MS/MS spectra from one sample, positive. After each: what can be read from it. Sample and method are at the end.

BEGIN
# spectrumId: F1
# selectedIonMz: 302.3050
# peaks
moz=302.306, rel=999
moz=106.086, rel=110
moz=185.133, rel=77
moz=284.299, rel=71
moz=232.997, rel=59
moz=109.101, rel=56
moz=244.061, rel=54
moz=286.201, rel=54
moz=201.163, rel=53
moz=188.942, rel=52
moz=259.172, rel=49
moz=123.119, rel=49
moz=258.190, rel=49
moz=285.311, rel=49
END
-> Best ion formula, uncertain: C18H40NO2+. RT = 2.2 min

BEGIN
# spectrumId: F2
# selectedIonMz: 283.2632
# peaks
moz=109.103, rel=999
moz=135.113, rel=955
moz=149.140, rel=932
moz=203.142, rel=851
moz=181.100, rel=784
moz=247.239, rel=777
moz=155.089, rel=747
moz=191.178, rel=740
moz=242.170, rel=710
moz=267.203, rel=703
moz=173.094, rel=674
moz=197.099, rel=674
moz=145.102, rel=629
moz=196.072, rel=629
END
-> Best ion formula, uncertain: C18H35O2+. Much of the strong signal is not assigned to this ion. RT = 2.8 min

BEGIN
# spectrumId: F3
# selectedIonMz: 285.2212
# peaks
moz=285.221, rel=999, assignment=C20H29O+ precursor
moz=201.127, rel=158, assignment=C14H17O+ (loss of C6H12)
moz=185.129, rel=75
moz=143.084, rel=71, assignment=C11H11+
moz=119.085, rel=71, assignment=C9H11+
moz=229.155, rel=71
moz=185.098, rel=70, assignment=C13H13O+
moz=121.100, rel=69, assignment=C9H13+
moz=149.134, rel=66, assignment=C11H17+
moz=187.111, rel=59, assignment=C13H15O+ (loss of C7H14)
moz=145.101, rel=57, assignment=C11H13+
moz=242.166, rel=57
moz=135.082, rel=54, assignment=C9H11O+
moz=183.115, rel=54, assignment=C14H15+
END
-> Best ion formula, uncertain: C20H29O+. RT = 2.8 min

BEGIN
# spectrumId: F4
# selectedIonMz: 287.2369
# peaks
moz=287.236, rel=999, assignment=C20H31O+ precursor
moz=285.221, rel=407
moz=171.117, rel=308, assignment=C13H15+
moz=147.115, rel=303
moz=133.102, rel=261, assignment=C10H13+
moz=269.228, rel=219, assignment=C20H29+ (loss of H2O)
moz=119.085, rel=216, assignment=C9H11+
moz=185.132, rel=216, assignment=C14H17+
moz=189.163, rel=184, assignment=C14H21+ (loss of C6H10O)
moz=161.096, rel=182, assignment=C11H13O+
moz=213.164, rel=172, assignment=C16H21+ (loss of C4H10O)
moz=161.132, rel=163, assignment=C12H17+
moz=135.116, rel=161, assignment=C10H15+
moz=121.102, rel=144, assignment=C9H13+
END
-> Composition C20H31O+; not identified further. RT = 2.9 min

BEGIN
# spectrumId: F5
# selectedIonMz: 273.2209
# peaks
moz=273.221, rel=999, assignment=C19H29O+ precursor
moz=123.080, rel=383, assignment=C8H11O+
moz=163.113, rel=309, assignment=C11H15O+
moz=159.118, rel=307, assignment=C12H15+
moz=189.161, rel=215
moz=189.129, rel=200, assignment=C13H17O+ (loss of C6H12)
moz=121.099, rel=196
moz=201.164, rel=193, assignment=C15H21+ (loss of C4H8O)
moz=131.086, rel=179, assignment=C10H11+
moz=173.135, rel=179
moz=135.078, rel=176
moz=97.065, rel=169, assignment=C6H9O+
moz=107.086, rel=169, assignment=C8H11+
moz=137.095, rel=165, assignment=C9H13O+
END
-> Best ion formula, uncertain: C19H29O+. RT = 2.9 min

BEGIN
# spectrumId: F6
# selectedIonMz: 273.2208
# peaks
moz=273.222, rel=999, assignment=C19H29O+ precursor
moz=258.198, rel=460
moz=188.118, rel=269
moz=145.101, rel=208, assignment=C11H13+
moz=107.083, rel=159
moz=131.082, rel=155
moz=201.165, rel=153, assignment=C15H21+ (loss of C4H8O)
moz=215.145, rel=145, assignment=C15H19O+ (loss of C4H10)
moz=121.101, rel=139, assignment=C9H13+
moz=149.097, rel=130, assignment=C10H13O+
moz=203.143, rel=125, assignment=C14H19O+ (loss of C5H10)
moz=259.201, rel=123
moz=189.122, rel=113
moz=135.080, rel=108, assignment=C9H11O+
END
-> Best ion formula, uncertain: C19H29O+. RT = 3.0 min

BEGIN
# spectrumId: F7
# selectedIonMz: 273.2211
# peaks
moz=273.221, rel=999, assignment=C19H29O+ precursor
moz=163.113, rel=324, assignment=C11H15O+
moz=97.065, rel=263, assignment=C6H9O+
moz=258.197, rel=262
moz=111.079, rel=249, assignment=C7H11O+
moz=201.162, rel=201, assignment=C15H21+ (loss of C4H8O)
moz=145.101, rel=158, assignment=C11H13+
moz=149.095, rel=154, assignment=C10H13O+
moz=175.111, rel=146, assignment=C12H15O+ (loss of C7H14)
moz=217.156, rel=143
moz=135.081, rel=136, assignment=C9H11O+
moz=159.116, rel=133, assignment=C12H15+
moz=147.078, rel=128
moz=177.166, rel=121
END
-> Ion C19H29O+, likely [M+H]+ of C19H28O; structure open. RT = 3.0 min

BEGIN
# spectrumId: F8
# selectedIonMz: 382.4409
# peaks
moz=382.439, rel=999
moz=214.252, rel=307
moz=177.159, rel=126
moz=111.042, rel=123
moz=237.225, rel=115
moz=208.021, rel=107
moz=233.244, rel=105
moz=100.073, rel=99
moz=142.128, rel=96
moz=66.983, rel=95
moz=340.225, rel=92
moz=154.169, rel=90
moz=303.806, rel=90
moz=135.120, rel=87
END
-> Best ion formula, uncertain: C26H56N+. RT = 3.0 min

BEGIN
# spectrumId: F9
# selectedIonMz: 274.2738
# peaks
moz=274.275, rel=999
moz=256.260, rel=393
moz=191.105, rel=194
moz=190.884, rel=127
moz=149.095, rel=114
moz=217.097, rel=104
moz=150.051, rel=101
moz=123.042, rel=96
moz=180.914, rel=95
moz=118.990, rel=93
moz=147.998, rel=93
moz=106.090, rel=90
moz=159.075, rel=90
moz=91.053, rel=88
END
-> Composition C16H36NO2+; not identified further. This scan alone may not settle the call. RT = 5.9 min

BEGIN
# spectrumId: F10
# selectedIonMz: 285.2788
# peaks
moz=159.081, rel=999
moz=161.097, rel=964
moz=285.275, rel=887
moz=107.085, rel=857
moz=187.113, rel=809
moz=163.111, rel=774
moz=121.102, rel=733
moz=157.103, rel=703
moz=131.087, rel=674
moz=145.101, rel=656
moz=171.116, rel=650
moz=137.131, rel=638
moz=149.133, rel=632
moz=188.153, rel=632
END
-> Best ion formula, uncertain: C18H37O2+. This scan alone may not settle the call. RT = 6.8 min

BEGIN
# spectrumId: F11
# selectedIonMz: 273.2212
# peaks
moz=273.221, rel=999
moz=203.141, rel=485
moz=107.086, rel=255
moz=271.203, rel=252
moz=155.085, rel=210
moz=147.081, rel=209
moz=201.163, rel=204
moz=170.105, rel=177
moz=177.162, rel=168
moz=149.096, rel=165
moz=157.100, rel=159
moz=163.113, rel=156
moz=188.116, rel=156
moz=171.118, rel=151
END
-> Best ion formula, uncertain: C19H29O+. RT = 6.8 min

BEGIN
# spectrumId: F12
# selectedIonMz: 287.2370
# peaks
moz=287.237, rel=999, assignment=C20H31O+ precursor
moz=285.220, rel=729
moz=143.085, rel=344, assignment=C11H11+
moz=147.116, rel=330, assignment=C11H15+
moz=129.071, rel=243, assignment=C10H9+
moz=107.087, rel=240, assignment=C8H11+
moz=171.118, rel=228, assignment=C13H15+
moz=213.163, rel=222, assignment=C16H21+ (loss of C4H10O)
moz=119.083, rel=198
moz=135.078, rel=194
moz=161.098, rel=194, assignment=C11H13O+
moz=199.151, rel=189, assignment=C15H19+ (loss of C5H12O)
moz=145.099, rel=186
moz=157.100, rel=183, assignment=C12H13+
END
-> Composition C20H31O+; not identified further. RT = 6.9 min

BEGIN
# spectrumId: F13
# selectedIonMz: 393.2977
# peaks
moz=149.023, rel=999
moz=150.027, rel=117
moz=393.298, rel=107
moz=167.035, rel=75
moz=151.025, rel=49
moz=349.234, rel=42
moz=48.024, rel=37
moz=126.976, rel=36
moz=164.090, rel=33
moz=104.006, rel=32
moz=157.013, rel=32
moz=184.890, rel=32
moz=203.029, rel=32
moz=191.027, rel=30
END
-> Best ion formula, uncertain: C22H42NaO4+. This scan alone may not settle the call. RT = 7.0 min

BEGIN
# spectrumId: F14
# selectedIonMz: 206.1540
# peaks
moz=105.069, rel=999, assignment=C8H9+
moz=103.054, rel=164, assignment=C8H7+
moz=46.913, rel=116
moz=145.930, rel=103
moz=150.981, rel=100
moz=128.971, rel=92
moz=104.058, rel=90
moz=170.043, rel=84
moz=120.909, rel=79
moz=143.997, rel=69
moz=169.083, rel=69
moz=164.916, rel=64
moz=168.925, rel=64
moz=100.968, rel=63
END
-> Best ion formula, uncertain: C13H20NO+. RT = 9.3 min

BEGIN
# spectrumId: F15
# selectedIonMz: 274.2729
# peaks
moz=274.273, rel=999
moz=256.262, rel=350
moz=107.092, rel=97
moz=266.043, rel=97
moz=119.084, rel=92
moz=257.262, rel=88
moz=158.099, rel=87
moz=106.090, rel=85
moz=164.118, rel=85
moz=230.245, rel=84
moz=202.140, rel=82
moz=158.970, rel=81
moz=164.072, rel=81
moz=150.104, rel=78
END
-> Best ion formula, uncertain: C16H36NO2+. RT = 9.9 min

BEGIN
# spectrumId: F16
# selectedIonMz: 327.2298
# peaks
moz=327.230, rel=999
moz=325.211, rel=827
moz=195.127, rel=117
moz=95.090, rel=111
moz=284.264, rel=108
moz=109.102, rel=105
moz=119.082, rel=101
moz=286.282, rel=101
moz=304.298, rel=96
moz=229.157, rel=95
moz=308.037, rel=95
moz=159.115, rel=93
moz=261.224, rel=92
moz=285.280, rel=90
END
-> Best ion formula, uncertain: C20H32NaO2+. This ion alone may not settle the call. RT = 10.5 min

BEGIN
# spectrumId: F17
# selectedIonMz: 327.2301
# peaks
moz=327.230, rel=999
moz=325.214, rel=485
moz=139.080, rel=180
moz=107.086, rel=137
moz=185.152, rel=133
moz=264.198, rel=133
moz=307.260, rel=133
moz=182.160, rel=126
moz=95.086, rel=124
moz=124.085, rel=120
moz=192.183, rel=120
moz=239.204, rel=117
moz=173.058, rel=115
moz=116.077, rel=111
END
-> Best ion formula, uncertain: C20H32NaO2+. This ion alone may not settle the call. RT = 10.5 min

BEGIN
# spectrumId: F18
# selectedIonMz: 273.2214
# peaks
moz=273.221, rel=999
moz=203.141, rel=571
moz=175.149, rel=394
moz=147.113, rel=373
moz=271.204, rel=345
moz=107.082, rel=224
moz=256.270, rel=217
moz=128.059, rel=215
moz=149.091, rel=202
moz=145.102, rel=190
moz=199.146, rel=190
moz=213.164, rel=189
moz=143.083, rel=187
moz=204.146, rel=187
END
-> Best ion formula, uncertain: C19H29O+. RT = 10.8 min

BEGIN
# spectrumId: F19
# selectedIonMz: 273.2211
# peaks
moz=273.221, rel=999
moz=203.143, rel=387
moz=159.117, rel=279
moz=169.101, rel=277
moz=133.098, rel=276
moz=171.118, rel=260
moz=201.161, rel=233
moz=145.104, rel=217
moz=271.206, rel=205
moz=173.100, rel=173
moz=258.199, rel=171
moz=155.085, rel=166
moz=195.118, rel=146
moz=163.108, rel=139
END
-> Best ion formula, uncertain: C19H29O+. RT = 10.9 min

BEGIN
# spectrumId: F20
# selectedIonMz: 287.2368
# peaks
moz=287.236, rel=999, assignment=C20H31O+ precursor
moz=285.220, rel=240
moz=269.226, rel=181, assignment=C20H29+ (loss of H2O)
moz=171.117, rel=159, assignment=C13H15+
moz=213.164, rel=152, assignment=C16H21+ (loss of C4H10O)
moz=199.148, rel=149, assignment=C15H19+ (loss of C5H12O)
moz=107.083, rel=148
moz=133.101, rel=147, assignment=C10H13+
moz=161.133, rel=146, assignment=C12H17+
moz=109.101, rel=145, assignment=C8H13+
moz=147.117, rel=142, assignment=C11H15+
moz=159.116, rel=142, assignment=C12H15+
moz=131.084, rel=128, assignment=C10H11+
moz=157.101, rel=126, assignment=C12H13+
END
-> Composition C20H31O+; not identified further. RT = 10.9 min

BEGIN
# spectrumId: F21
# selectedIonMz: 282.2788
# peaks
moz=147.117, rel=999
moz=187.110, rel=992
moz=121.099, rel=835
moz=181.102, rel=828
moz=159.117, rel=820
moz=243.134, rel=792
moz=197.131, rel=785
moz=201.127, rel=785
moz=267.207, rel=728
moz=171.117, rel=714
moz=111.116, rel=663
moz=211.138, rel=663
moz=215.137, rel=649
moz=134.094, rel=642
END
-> Best ion formula, uncertain: C18H36NO+. This scan alone may not settle the call. Much of the strong signal is not assigned to this ion. RT = 10.9 min

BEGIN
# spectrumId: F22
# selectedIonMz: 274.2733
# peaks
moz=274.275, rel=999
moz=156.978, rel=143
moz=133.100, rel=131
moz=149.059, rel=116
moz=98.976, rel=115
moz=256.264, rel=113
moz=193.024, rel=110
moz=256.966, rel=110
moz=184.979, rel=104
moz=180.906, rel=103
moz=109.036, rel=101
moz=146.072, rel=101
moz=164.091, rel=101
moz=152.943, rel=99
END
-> Best ion formula, uncertain: C16H36NO2+. This scan alone may not settle the call. RT = 13.9 min

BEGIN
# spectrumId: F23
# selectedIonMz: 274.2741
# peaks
moz=274.274, rel=999, assignment=C16H36NO2+ precursor
moz=256.264, rel=278, assignment=C16H34NO+ (loss of H2O)
moz=106.087, rel=109, assignment=C4H12NO2+
moz=257.266, rel=42
moz=102.093, rel=35, assignment=C5H12NO+
moz=230.249, rel=32, assignment=C14H32NO+ (loss of C2H4O)
moz=231.214, rel=28
moz=164.090, rel=25
moz=156.103, rel=24
moz=161.087, rel=22
moz=259.167, rel=22
moz=134.038, rel=22
moz=107.084, rel=21, assignment=C8H11+
moz=108.090, rel=21
END
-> Best ion formula, uncertain: C16H36NO2+. RT = 14.0 min

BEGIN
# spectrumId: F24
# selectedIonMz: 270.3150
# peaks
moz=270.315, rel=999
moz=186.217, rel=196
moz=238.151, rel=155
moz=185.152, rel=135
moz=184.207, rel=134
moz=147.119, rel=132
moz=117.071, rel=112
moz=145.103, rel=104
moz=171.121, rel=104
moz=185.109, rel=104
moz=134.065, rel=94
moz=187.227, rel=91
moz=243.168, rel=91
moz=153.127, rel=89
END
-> Best ion formula, uncertain: C18H40N+. RT = 14.2 min

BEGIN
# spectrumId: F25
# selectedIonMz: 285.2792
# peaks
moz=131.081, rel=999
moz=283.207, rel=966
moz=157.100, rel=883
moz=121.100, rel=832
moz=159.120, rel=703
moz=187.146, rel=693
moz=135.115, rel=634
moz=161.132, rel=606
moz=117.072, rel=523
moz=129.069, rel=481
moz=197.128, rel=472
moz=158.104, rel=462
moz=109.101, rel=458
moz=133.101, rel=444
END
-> Best ion formula, uncertain: C18H37O2+. This scan alone may not settle the call. Much of the strong signal is not assigned to this ion. RT = 14.8 min

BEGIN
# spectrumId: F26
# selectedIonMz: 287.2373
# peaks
moz=287.237, rel=999, assignment=C20H31O+ precursor
moz=285.222, rel=480
moz=157.101, rel=283, assignment=C12H13+
moz=161.131, rel=226, assignment=C12H17+
moz=147.116, rel=210, assignment=C11H15+
moz=107.085, rel=192, assignment=C8H11+
moz=269.227, rel=170, assignment=C20H29+ (loss of H2O)
moz=227.178, rel=163, assignment=C17H23+ (loss of C3H8O)
moz=135.116, rel=152, assignment=C10H15+
moz=199.146, rel=149, assignment=C15H19+ (loss of C5H12O)
moz=229.196, rel=147, assignment=C17H25+ (loss of C3H6O)
moz=197.131, rel=137
moz=159.116, rel=136, assignment=C12H15+
moz=119.086, rel=134, assignment=C9H11+
END
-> Composition C20H31O+; not identified further. RT = 14.9 min

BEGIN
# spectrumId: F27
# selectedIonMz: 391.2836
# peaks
moz=149.023, rel=999, assignment=C8H5O3+
moz=389.251, rel=209
moz=389.186, rel=144
moz=123.082, rel=118, assignment=C8H11O+
moz=165.014, rel=118
moz=329.183, rel=112
moz=158.990, rel=110
moz=309.158, rel=104
moz=284.191, rel=102
moz=303.240, rel=101
moz=175.078, rel=99
moz=229.077, rel=99
moz=184.990, rel=97
moz=209.136, rel=97
END
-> Best ion formula, uncertain: C24H39O4+. RT = 15.1 min.
Structure candidates for C24H38O4 [M+H]+, most likely first: 10% 2-O-octan-3-yl 1-O-octyl benzene-1,2-dicarboxylate, CCCCCCCCOC(=O)c1ccccc1C(=O)OC(CC)CCCCC; 5% 2-(2-hexyldecoxycarbonyl)benzoic acid, CCCCCCCCC(CCCCCC)COC(=O)c1ccccc1C(=O)O; 4% 1-O-heptyl 2-O-(7-methyloctyl) benzene-1,2-dicarboxylate, CCCCCCCOC(=O)c1ccccc1C(=O)OCCCCCCC(C)C; 3% Di-n-2-propylpentylphthalate, CCCC(CCC)COC(=O)c1ccccc1C(=O)OCC(CCC)CCC; 78% other

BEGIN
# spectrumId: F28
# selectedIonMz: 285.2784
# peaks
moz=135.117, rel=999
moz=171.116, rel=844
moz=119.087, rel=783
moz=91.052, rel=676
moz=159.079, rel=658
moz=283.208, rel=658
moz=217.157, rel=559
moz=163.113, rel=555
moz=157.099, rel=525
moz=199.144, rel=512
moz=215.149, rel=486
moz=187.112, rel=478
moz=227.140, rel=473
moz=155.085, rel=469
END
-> Best ion formula, uncertain: C18H37O2+. This scan alone may not settle the call. Much of the strong signal is not assigned to this ion. RT = 18.8 min

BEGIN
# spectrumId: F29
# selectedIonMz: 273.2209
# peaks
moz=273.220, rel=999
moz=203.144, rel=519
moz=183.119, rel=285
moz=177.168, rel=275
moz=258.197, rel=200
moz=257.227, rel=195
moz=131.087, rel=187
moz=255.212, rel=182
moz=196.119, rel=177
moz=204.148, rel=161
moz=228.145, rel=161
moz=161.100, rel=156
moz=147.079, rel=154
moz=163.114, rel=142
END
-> Best ion formula, uncertain: C19H29O+. Much of the strong signal is not assigned to this ion. RT = 18.8 min

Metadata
Mass spectrometer: maXis
Run type: blank
Study: Cave Bacteria Metabolic Profiling
Keywords: Cave Bacteria
Accession: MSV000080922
